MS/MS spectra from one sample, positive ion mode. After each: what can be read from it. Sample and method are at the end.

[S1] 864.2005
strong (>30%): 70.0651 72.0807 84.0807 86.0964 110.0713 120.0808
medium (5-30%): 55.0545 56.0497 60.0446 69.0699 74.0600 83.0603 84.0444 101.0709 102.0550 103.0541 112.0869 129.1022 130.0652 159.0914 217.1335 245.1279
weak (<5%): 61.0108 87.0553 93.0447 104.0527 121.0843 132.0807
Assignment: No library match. No formula scored well. Small ions: 159.0914 C10H11N2+, 130.0652 C9H8N+, 129.1022 C6H13N2O+, 120.0808 C8H10N+, 112.0869 C5H10N3+, 110.0713 C5H8N3+, 103.0541 C8H7+, 102.0550 C4H8NO2+, 101.0709 C4H9N2O+, 86.0964 C5H12N+, 84.0807 C5H10N+, 84.0444 C4H6NO+, 83.0603 C4H7N2+, 74.0600 C3H8NO+, 72.0807 C4H10N+, 70.0651 C4H8N+, 69.0699 C5H9+, 60.0446 C2H6NO+, 56.0497 C3H6N+, 55.0545 C4H7+. Retention 299 s.

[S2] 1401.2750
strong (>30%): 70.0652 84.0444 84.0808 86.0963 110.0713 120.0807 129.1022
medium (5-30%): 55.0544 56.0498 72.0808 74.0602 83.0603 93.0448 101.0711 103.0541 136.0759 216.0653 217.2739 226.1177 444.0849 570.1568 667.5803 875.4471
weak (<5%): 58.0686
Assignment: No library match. No formula scored well. Small ions: 136.0759 C8H10NO+, 129.1022 C6H13N2O+, 120.0807 C8H10N+, 110.0713 C5H8N3+, 103.0541 C8H7+, 101.0711 C4H9N2O+, 93.0448 C5H5N2+, 86.0963 C5H12N+, 84.0808 C5H10N+, 84.0444 C4H6NO+, 83.0603 C4H7N2+, 74.0602 C3H8NO+, 72.0808 C4H10N+, 70.0652 C4H8N+, 56.0498 C3H6N+, 55.0544 C4H7+. Retention 299 s.

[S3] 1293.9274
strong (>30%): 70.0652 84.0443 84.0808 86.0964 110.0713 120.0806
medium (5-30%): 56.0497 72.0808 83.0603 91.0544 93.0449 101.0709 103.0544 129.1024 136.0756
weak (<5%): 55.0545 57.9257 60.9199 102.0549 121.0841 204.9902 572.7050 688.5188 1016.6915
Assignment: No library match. No formula scored well. Small ions: 136.0756 C8H10NO+, 129.1024 C6H13N2O+, 120.0806 C8H10N+, 110.0713 C5H8N3+, 103.0544 C8H7+, 101.0709 C4H9N2O+, 93.0449 C5H5N2+, 91.0544 C7H7+, 86.0964 C5H12N+, 84.0808 C5H10N+, 84.0443 C4H6NO+, 83.0603 C4H7N2+, 72.0808 C4H10N+, 70.0652 C4H8N+, 56.0497 C3H6N+. Retention 300 s.

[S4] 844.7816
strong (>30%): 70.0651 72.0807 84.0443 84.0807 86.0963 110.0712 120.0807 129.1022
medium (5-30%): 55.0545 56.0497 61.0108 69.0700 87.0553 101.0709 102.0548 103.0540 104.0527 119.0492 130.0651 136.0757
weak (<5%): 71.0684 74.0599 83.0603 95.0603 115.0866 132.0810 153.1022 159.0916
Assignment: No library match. No formula scored well. Small ions: 136.0757 C8H10NO+, 130.0651 C9H8N+, 129.1022 C6H13N2O+, 120.0807 C8H10N+, 110.0712 C5H8N3+, 103.0540 C8H7+, 102.0548 C4H8NO2+, 101.0709 C4H9N2O+, 87.0553 C3H7N2O+, 86.0963 C5H12N+, 84.0807 C5H10N+, 84.0443 C4H6NO+, 72.0807 C4H10N+, 70.0651 C4H8N+, 69.0700 C5H9+, 56.0497 C3H6N+, 55.0545 C4H7+. Retention 298 s.

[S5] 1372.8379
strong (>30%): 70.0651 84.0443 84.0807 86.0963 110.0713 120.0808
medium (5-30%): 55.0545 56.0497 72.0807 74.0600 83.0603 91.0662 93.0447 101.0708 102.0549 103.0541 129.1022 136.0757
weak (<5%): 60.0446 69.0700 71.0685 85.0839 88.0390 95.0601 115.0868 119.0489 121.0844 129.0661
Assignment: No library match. No formula scored well. Small ions: 136.0757 C8H10NO+, 129.1022 C6H13N2O+, 120.0808 C8H10N+, 110.0713 C5H8N3+, 103.0541 C8H7+, 102.0549 C4H8NO2+, 101.0708 C4H9N2O+, 93.0447 C5H5N2+, 86.0963 C5H12N+, 84.0807 C5H10N+, 84.0443 C4H6NO+, 83.0603 C4H7N2+, 74.0600 C3H8NO+, 72.0807 C4H10N+, 70.0651 C4H8N+, 56.0497 C3H6N+, 55.0545 C4H7+. Retention 297 s.

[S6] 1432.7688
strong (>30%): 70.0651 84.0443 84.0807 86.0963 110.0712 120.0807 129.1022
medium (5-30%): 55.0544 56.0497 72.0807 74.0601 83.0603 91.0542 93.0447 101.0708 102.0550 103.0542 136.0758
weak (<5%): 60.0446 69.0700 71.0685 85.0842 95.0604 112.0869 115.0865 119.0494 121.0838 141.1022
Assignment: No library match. No formula scored well. Small ions: 136.0758 C8H10NO+, 129.1022 C6H13N2O+, 120.0807 C8H10N+, 110.0712 C5H8N3+, 103.0542 C8H7+, 102.0550 C4H8NO2+, 101.0708 C4H9N2O+, 93.0447 C5H5N2+, 91.0542 C7H7+, 86.0963 C5H12N+, 84.0807 C5H10N+, 84.0443 C4H6NO+, 83.0603 C4H7N2+, 74.0601 C3H8NO+, 72.0807 C4H10N+, 70.0651 C4H8N+, 56.0497 C3H6N+, 55.0544 C4H7+. Retention 297 s.

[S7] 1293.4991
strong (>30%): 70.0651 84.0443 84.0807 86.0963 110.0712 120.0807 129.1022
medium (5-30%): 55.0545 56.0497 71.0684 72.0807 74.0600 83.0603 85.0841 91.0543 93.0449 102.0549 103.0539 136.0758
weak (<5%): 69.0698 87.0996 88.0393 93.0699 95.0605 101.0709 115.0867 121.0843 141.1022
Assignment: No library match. No formula scored well. Small ions: 136.0758 C8H10NO+, 129.1022 C6H13N2O+, 120.0807 C8H10N+, 110.0712 C5H8N3+, 103.0539 C8H7+, 102.0549 C4H8NO2+, 93.0449 C5H5N2+, 91.0543 C7H7+, 86.0963 C5H12N+, 84.0807 C5H10N+, 84.0443 C4H6NO+, 83.0603 C4H7N2+, 74.0600 C3H8NO+, 72.0807 C4H10N+, 70.0651 C4H8N+, 56.0497 C3H6N+, 55.0545 C4H7+. Retention 298 s.

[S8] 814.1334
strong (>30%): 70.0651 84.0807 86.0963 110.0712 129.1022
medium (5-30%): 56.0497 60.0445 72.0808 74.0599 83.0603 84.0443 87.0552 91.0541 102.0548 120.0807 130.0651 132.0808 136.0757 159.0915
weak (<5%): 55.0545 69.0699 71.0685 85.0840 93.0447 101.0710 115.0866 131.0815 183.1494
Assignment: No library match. No formula scored well. Small ions: 159.0915 C10H11N2+, 136.0757 C8H10NO+, 132.0808 C9H10N+, 130.0651 C9H8N+, 129.1022 C6H13N2O+, 120.0807 C8H10N+, 110.0712 C5H8N3+, 102.0548 C4H8NO2+, 91.0541 C7H7+, 87.0552 C3H7N2O+, 86.0963 C5H12N+, 84.0807 C5H10N+, 84.0443 C4H6NO+, 83.0603 C4H7N2+, 74.0599 C3H8NO+, 72.0808 C4H10N+, 70.0651 C4H8N+, 60.0445 C2H6NO+, 56.0497 C3H6N+. Retention 298 s.

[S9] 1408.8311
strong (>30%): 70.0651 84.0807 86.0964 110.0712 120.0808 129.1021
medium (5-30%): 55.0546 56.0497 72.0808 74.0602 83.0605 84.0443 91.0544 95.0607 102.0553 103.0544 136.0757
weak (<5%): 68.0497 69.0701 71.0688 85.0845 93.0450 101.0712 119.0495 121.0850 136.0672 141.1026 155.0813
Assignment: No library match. No formula scored well. Small ions: 136.0757 C8H10NO+, 129.1021 C6H13N2O+, 120.0808 C8H10N+, 110.0712 C5H8N3+, 103.0544 C8H7+, 102.0553 C4H8NO2+, 95.0607 C5H7N2+, 91.0544 C7H7+, 86.0964 C5H12N+, 84.0807 C5H10N+, 84.0443 C4H6NO+, 83.0605 C4H7N2+, 74.0602 C3H8NO+, 72.0808 C4H10N+, 70.0651 C4H8N+, 56.0497 C3H6N+, 55.0546 C4H7+. Retention 299 s.

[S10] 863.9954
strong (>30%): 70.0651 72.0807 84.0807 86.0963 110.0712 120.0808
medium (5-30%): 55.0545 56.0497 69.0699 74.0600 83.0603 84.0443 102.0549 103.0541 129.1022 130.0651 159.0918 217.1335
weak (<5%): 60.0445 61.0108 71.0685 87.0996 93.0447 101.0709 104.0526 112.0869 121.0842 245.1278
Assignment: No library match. No formula scored well. Small ions: 159.0918 C10H11N2+, 130.0651 C9H8N+, 129.1022 C6H13N2O+, 120.0808 C8H10N+, 110.0712 C5H8N3+, 103.0541 C8H7+, 102.0549 C4H8NO2+, 86.0963 C5H12N+, 84.0807 C5H10N+, 84.0443 C4H6NO+, 83.0603 C4H7N2+, 74.0600 C3H8NO+, 72.0807 C4H10N+, 70.0651 C4H8N+, 69.0699 C5H9+, 56.0497 C3H6N+, 55.0545 C4H7+. Retention 299 s.

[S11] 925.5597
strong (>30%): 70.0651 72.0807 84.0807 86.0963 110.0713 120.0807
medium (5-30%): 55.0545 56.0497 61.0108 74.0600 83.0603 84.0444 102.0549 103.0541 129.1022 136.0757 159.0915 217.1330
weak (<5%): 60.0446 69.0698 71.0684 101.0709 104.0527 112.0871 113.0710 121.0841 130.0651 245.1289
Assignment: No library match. No formula scored well. Small ions: 159.0915 C10H11N2+, 136.0757 C8H10NO+, 129.1022 C6H13N2O+, 120.0807 C8H10N+, 110.0713 C5H8N3+, 103.0541 C8H7+, 102.0549 C4H8NO2+, 86.0963 C5H12N+, 84.0807 C5H10N+, 84.0444 C4H6NO+, 83.0603 C4H7N2+, 74.0600 C3H8NO+, 72.0807 C4H10N+, 70.0651 C4H8N+, 56.0497 C3H6N+, 55.0545 C4H7+. Retention 301 s.

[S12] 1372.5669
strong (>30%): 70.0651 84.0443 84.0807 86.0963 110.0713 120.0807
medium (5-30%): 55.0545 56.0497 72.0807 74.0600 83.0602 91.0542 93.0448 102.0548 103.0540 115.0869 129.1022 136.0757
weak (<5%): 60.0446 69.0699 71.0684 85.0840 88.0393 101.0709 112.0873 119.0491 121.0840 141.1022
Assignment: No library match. No formula scored well. Small ions: 136.0757 C8H10NO+, 129.1022 C6H13N2O+, 120.0807 C8H10N+, 115.0869 C5H11N2O+, 110.0713 C5H8N3+, 103.0540 C8H7+, 102.0548 C4H8NO2+, 93.0448 C5H5N2+, 91.0542 C7H7+, 86.0963 C5H12N+, 84.0807 C5H10N+, 84.0443 C4H6NO+, 83.0602 C4H7N2+, 74.0600 C3H8NO+, 72.0807 C4H10N+, 70.0651 C4H8N+, 56.0497 C3H6N+, 55.0545 C4H7+. Retention 299 s.

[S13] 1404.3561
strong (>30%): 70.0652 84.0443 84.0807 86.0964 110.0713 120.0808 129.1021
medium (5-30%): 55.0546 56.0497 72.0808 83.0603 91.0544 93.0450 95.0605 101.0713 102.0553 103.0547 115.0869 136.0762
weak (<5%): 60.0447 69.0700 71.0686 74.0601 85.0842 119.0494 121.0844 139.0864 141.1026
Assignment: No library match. No formula scored well. Small ions: 136.0762 C8H10NO+, 129.1021 C6H13N2O+, 120.0808 C8H10N+, 115.0869 C5H11N2O+, 110.0713 C5H8N3+, 103.0547 C8H7+, 102.0553 C4H8NO2+, 101.0713 C4H9N2O+, 95.0605 C5H7N2+, 93.0450 C5H5N2+, 91.0544 C7H7+, 86.0964 C5H12N+, 84.0807 C5H10N+, 84.0443 C4H6NO+, 83.0603 C4H7N2+, 72.0808 C4H10N+, 70.0652 C4H8N+, 56.0497 C3H6N+, 55.0546 C4H7+. Retention 300 s.

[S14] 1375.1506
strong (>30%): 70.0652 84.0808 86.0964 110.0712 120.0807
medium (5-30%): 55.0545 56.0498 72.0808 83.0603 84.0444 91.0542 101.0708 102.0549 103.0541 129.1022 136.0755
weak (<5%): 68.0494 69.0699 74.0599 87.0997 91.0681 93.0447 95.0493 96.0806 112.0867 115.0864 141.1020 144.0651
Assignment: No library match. No formula scored well. Small ions: 136.0755 C8H10NO+, 129.1022 C6H13N2O+, 120.0807 C8H10N+, 110.0712 C5H8N3+, 103.0541 C8H7+, 102.0549 C4H8NO2+, 101.0708 C4H9N2O+, 91.0542 C7H7+, 86.0964 C5H12N+, 84.0808 C5H10N+, 84.0444 C4H6NO+, 83.0603 C4H7N2+, 72.0808 C4H10N+, 70.0652 C4H8N+, 56.0498 C3H6N+, 55.0545 C4H7+. Retention 301 s.

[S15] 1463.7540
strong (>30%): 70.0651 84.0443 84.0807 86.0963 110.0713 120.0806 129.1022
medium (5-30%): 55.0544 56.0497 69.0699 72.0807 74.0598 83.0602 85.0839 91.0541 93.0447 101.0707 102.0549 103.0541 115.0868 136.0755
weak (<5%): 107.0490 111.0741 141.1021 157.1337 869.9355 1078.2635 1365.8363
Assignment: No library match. No formula scored well. Small ions: 136.0755 C8H10NO+, 129.1022 C6H13N2O+, 120.0806 C8H10N+, 115.0868 C5H11N2O+, 110.0713 C5H8N3+, 103.0541 C8H7+, 102.0549 C4H8NO2+, 101.0707 C4H9N2O+, 93.0447 C5H5N2+, 91.0541 C7H7+, 86.0963 C5H12N+, 84.0807 C5H10N+, 84.0443 C4H6NO+, 83.0602 C4H7N2+, 74.0598 C3H8NO+, 72.0807 C4H10N+, 70.0651 C4H8N+, 69.0699 C5H9+, 56.0497 C3H6N+, 55.0544 C4H7+. Retention 297 s.

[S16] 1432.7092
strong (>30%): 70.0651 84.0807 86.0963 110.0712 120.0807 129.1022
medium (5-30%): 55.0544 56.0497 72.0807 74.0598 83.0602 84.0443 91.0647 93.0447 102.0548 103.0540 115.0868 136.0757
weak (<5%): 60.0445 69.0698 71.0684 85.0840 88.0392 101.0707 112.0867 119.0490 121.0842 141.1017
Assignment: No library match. No formula scored well. Small ions: 136.0757 C8H10NO+, 129.1022 C6H13N2O+, 120.0807 C8H10N+, 115.0868 C5H11N2O+, 110.0712 C5H8N3+, 103.0540 C8H7+, 102.0548 C4H8NO2+, 93.0447 C5H5N2+, 86.0963 C5H12N+, 84.0807 C5H10N+, 84.0443 C4H6NO+, 83.0602 C4H7N2+, 74.0598 C3H8NO+, 72.0807 C4H10N+, 70.0651 C4H8N+, 56.0497 C3H6N+, 55.0544 C4H7+. Retention 299 s.

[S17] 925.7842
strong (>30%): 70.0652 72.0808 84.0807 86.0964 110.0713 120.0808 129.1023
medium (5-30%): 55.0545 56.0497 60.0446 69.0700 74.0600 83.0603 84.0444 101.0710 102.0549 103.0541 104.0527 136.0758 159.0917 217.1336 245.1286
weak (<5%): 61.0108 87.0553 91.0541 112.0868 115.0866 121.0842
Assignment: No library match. No formula scored well. Small ions: 159.0917 C10H11N2+, 136.0758 C8H10NO+, 129.1023 C6H13N2O+, 120.0808 C8H10N+, 110.0713 C5H8N3+, 103.0541 C8H7+, 102.0549 C4H8NO2+, 101.0710 C4H9N2O+, 86.0964 C5H12N+, 84.0807 C5H10N+, 84.0444 C4H6NO+, 83.0603 C4H7N2+, 74.0600 C3H8NO+, 72.0808 C4H10N+, 70.0652 C4H8N+, 69.0700 C5H9+, 60.0446 C2H6NO+, 56.0497 C3H6N+, 55.0545 C4H7+. Retention 301 s.

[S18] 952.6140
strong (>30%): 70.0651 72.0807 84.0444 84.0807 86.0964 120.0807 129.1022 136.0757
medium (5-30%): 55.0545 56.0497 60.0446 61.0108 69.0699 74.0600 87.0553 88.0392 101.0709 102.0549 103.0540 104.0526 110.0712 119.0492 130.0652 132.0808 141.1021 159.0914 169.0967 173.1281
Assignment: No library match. No formula scored well. Small ions: 173.1281 C8H17N2O2+, 169.0967 C8H13N2O2+, 159.0914 C10H11N2+, 141.1021 C7H13N2O+, 136.0757 C8H10NO+, 132.0808 C9H10N+, 130.0652 C9H8N+, 129.1022 C6H13N2O+, 120.0807 C8H10N+, 110.0712 C5H8N3+, 103.0540 C8H7+, 102.0549 C4H8NO2+, 101.0709 C4H9N2O+, 88.0392 C3H6NO2+, 87.0553 C3H7N2O+, 86.0964 C5H12N+, 84.0807 C5H10N+, 84.0444 C4H6NO+, 74.0600 C3H8NO+, 72.0807 C4H10N+, 70.0651 C4H8N+, 69.0699 C5H9+, 60.0446 C2H6NO+, 56.0497 C3H6N+, 55.0545 C4H7+. Retention 298 s.

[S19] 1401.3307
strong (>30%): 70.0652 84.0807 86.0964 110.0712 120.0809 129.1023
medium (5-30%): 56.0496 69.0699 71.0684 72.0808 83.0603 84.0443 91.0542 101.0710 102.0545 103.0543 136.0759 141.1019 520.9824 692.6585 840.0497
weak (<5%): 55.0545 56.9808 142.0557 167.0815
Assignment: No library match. No formula scored well. Small ions: 141.1019 C7H13N2O+, 136.0759 C8H10NO+, 129.1023 C6H13N2O+, 120.0809 C8H10N+, 110.0712 C5H8N3+, 103.0543 C8H7+, 102.0545 C4H8NO2+, 101.0710 C4H9N2O+, 91.0542 C7H7+, 86.0964 C5H12N+, 84.0807 C5H10N+, 84.0443 C4H6NO+, 83.0603 C4H7N2+, 72.0808 C4H10N+, 70.0652 C4H8N+, 69.0699 C5H9+, 56.0496 C3H6N+. Retention 300 s.

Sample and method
Sample origin: Mus musculus
Acquired on: Q Exactive
Preparation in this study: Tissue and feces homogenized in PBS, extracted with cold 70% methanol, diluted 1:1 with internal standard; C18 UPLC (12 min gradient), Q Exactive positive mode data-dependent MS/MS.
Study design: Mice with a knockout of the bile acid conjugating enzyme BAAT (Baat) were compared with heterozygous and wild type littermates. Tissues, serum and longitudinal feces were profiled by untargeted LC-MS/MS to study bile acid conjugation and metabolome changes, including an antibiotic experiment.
Sample metadata: extract: 70% methanol; material: liver
Data set: BAAT knockout mouse metabolome
MassIVE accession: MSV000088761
